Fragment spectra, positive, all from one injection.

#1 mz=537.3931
281.283 100 C19H37O+
282.249 19
299.298 35
519.523 12
Interpretation: Best ion formula, uncertain: C35H53O4+. Elutes at 21.3 min.

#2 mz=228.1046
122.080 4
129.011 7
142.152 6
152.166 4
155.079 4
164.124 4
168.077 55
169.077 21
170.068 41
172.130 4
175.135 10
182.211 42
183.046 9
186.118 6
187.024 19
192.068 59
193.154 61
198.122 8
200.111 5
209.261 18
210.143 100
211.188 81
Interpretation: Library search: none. No formula scored well. Elutes at 31.8 min.

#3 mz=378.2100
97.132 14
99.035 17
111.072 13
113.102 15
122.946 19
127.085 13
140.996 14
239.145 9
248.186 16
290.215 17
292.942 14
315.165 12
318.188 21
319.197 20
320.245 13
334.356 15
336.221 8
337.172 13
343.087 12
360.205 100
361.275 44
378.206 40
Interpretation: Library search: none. No formula scored well. Elutes at 33.1 min.

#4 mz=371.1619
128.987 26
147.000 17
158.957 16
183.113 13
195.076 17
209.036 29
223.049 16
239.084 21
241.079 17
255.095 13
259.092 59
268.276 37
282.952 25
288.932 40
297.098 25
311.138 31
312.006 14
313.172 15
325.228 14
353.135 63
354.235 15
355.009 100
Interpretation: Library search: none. No formula scored well. Elutes at 32.4 min.

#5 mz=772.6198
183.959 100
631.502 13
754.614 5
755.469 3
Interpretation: Best ion formula, uncertain: C44H87NO7P+. A better scan would help confirm this. Some main peaks are unassigned, so the spectrum may be mixed. Elutes at 21.7 min.

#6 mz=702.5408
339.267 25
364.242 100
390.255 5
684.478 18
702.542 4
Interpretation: The ion is C39H77NO7P+. A better scan would help confirm this. Elutes at 21.8 min.

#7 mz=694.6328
309.279 88 C20H37O2+
311.294 100 C20H39O2+
694.633 23 precursor
Interpretation: Best ion formula, uncertain: C43H84NO5+. Elutes at 24.3 min.

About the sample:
Acquired on: LTQ Velos ETD
Method: LC-MS/MS lipidomics, positive mode
Run type: pooled QC
Study: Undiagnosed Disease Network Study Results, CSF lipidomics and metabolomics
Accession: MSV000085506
